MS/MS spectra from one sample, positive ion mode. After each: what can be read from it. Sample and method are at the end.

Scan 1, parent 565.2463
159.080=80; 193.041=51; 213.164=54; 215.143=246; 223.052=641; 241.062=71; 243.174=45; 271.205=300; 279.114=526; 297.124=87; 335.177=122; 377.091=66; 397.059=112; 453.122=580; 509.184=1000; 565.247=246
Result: Ion formula probably C29H43O7P2+. tR 12.1 min.
Peak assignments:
159.080: C11H11O+
213.164: C16H21+
215.143: C15H19O+
241.062: C11H14O4P+
243.174: C17H23O+
271.205: C19H27O+
297.124: C15H22O4P+
377.091: C15H23O7P2+
397.059: C17H19O7P2+
453.122: C21H27O7P2+
509.184: C25H35O7P2+
565.247: precursor

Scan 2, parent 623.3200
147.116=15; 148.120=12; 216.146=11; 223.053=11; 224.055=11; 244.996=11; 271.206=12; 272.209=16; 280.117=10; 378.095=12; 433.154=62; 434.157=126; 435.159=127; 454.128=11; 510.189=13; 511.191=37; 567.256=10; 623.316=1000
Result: Ion formula probably C33H51O7P2+. What was isolated is the M+2 isotope of that ion. tR 12.2 min.

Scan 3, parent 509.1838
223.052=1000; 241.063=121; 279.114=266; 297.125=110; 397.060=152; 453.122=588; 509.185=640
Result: Likely metal adduct ion. tR 12.2 min.

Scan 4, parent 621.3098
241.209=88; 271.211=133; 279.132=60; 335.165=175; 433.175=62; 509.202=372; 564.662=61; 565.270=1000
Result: Composition C33H51O7P2+; not identified further. This scan alone may not settle the call. Much of the strong signal is not assigned to this ion. tR 12.3 min.

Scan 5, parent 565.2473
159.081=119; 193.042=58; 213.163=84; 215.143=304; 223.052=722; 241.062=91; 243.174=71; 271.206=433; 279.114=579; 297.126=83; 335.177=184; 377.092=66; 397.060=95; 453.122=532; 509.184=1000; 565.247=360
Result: Ion formula probably C29H43O7P2+. tR 12.3 min.
Peak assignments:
159.081: C11H11O+
213.163: C16H21+
215.143: C15H19O+
241.062: C11H14O4P+
243.174: C17H23O+
271.206: C19H27O+
377.092: C15H23O7P2+
397.060: C17H19O7P2+
453.122: C21H27O7P2+
509.184: C25H35O7P2+
565.247: precursor

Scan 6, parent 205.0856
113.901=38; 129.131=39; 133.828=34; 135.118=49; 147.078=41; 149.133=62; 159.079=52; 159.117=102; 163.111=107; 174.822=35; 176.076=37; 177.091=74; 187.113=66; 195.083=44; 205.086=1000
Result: Ion formula probably C12H13O3+. This scan alone may not settle the call. tR 12.4 min.

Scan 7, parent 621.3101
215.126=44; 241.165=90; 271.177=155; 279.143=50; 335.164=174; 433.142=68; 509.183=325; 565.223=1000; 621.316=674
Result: Composition C33H51O7P2+; not identified further. This scan alone may not settle the call. tR 12.4 min.

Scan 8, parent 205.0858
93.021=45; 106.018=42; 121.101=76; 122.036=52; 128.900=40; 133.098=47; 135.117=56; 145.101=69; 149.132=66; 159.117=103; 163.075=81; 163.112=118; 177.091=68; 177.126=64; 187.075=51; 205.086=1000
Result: Ion formula probably C12H13O3+. tR 12.5 min.

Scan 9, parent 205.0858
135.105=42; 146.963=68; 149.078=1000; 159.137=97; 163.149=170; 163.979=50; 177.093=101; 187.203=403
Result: Ion formula probably C12H13O3+. This scan alone may not settle the call. Much of the strong signal is not assigned to this ion. tR 12.5 min.

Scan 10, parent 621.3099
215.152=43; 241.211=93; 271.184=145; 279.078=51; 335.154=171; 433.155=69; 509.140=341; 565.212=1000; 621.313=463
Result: Composition C33H51O7P2+; not identified further. This scan alone may not settle the call. Much of the strong signal is not assigned to this ion. tR 12.6 min.

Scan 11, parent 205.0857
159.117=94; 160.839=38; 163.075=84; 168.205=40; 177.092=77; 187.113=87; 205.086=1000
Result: Composition C12H13O3+; not identified further. This scan alone may not settle the call. tR 12.7 min.

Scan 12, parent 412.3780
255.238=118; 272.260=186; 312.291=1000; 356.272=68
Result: Ion C25H50NO3+, likely [M+H]+ of C25H49NO3; structure open. Class: Fatty Acyls. tR 12.8 min.
Peak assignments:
272.260: C16H34NO2+
312.291: C19H38NO2+
Ranked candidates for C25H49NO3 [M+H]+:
CCCCCCCCCCCCCC(=O)OCCN1C(C)(C)CC(O)CC1(C)C (in silico) 18%
none of these 82%

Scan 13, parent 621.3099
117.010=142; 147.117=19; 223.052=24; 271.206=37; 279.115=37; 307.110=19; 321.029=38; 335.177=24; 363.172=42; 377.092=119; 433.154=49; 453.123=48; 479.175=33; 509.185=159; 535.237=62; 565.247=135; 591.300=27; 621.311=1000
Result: Tentatively CC(C)(C)c1ccc(OP2OCC3(CO2)COP(=O)(Oc2ccc(C(C)(C)C)cc2C(C)(C)C)OC3)c(C(C)(C)C)c1 (C33H50O7P2, [M+H]+). tR 12.8 min.
Peak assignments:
147.117: C11H15+
223.052: C11H12O3P+
271.206: C19H27O+
377.092: C15H23O7P2+
433.154: C19H31O7P2+
453.123: C21H27O7P2+
479.175: C24H33O6P2+
509.185: C25H35O7P2+
535.237: C28H41O6P2+
565.247: C29H43O7P2+
591.300: C32H49O6P2+
621.311: precursor
Ranked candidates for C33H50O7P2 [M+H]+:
CC(C)(C)c1ccc(OP2OCC3(CO2)COP(=O)(Oc2ccc(C(C)(C)C)cc2C(C)(C)C)OC3)c(C(C)(C)C)c1 55%
none of these 45%

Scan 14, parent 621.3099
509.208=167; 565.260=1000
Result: Composition C33H51O7P2+; not identified further. This scan alone may not settle the call. tR 12.8 min.

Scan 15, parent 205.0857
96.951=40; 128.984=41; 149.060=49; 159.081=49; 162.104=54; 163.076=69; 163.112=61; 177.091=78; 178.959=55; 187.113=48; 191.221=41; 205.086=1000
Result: Composition C12H13O3+; not identified further. tR 12.9 min.

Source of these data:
Instrument: LTQ Velos ETD
Method: LC-MS/MS lipidomics, positive mode
Run type: pooled QC
Study: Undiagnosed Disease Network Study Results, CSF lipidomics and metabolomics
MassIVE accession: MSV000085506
